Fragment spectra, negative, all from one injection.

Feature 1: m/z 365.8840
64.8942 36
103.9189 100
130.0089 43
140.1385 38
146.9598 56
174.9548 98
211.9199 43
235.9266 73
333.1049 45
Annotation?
Likely inorganic or metal-containing ion. RT = 4.0 min Energy setting: 40.

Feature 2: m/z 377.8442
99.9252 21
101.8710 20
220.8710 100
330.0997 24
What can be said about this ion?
Likely inorganic or metal-containing ion. RT = 4.0 min Energy setting: 40.

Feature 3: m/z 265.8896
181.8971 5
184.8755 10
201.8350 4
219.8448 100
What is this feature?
Likely inorganic or metal-containing ion. The spectrum may be mixed. RT = 4.0 min Energy setting: 40.

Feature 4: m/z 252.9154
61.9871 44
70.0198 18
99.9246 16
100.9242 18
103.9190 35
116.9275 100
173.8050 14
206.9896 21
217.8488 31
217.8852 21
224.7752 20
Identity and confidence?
Likely inorganic or metal-containing ion. The spectrum may be mixed. RT = 4.0 min Energy setting: 40.

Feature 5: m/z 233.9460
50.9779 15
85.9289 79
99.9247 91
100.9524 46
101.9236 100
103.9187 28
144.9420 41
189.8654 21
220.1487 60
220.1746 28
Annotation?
Likely inorganic or metal-containing ion. The spectrum may be mixed. RT = 4.0 min Energy setting: 40.

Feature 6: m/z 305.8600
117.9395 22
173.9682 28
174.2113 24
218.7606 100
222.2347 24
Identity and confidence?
Likely inorganic or metal-containing ion. RT = 4.0 min Energy setting: 40.

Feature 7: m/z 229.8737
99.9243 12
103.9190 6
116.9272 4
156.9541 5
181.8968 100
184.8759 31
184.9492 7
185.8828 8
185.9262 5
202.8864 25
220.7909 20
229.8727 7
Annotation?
Likely inorganic or metal-containing ion. RT = 4.0 min Energy setting: 40.

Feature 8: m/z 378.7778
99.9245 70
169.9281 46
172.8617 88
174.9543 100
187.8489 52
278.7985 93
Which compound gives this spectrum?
Likely inorganic or metal-containing ion. RT = 4.0 min Energy setting: 40.

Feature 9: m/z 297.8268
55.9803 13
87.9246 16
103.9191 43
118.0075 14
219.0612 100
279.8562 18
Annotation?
Likely inorganic or metal-containing ion. A better scan would help confirm this. RT = 4.0 min Energy setting: 40.

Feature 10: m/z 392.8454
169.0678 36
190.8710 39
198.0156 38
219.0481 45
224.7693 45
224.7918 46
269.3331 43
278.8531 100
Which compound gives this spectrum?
Likely inorganic or metal-containing ion. A better scan would help confirm this. RT = 4.0 min Energy setting: 40.

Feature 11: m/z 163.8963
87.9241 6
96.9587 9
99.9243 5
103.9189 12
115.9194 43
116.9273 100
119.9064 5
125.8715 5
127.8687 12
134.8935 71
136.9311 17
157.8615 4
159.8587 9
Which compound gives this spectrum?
Likely inorganic or metal-containing ion. RT = 4.0 min Energy setting: 40.

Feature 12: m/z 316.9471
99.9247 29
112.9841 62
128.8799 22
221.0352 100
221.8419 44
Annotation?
Likely inorganic or metal-containing ion. RT = 4.0 min Energy setting: 40.

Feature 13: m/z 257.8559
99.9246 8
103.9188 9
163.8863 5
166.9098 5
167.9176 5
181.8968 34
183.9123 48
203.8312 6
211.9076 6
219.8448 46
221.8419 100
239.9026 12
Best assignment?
Likely inorganic or metal-containing ion. The spectrum may be mixed. RT = 4.0 min Energy setting: 40.

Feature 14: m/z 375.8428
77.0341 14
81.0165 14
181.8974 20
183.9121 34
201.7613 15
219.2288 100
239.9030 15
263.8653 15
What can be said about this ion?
Likely inorganic or metal-containing ion. A better scan would help confirm this. RT = 4.0 min Energy setting: 40.

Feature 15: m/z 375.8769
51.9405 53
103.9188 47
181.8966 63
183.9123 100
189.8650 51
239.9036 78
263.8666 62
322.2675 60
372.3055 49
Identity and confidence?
Likely inorganic or metal-containing ion. The spectrum may be mixed. RT = 4.0 min Energy setting: 40.

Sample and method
Source: Edwardsiella tarda
Acquired on: Agilent 6470A
Material: Bacterial cells
Treatment: exogenous L-arginine
Medium: M9 minimal medium
Strain: ATCC 15947
Time: 5 h
This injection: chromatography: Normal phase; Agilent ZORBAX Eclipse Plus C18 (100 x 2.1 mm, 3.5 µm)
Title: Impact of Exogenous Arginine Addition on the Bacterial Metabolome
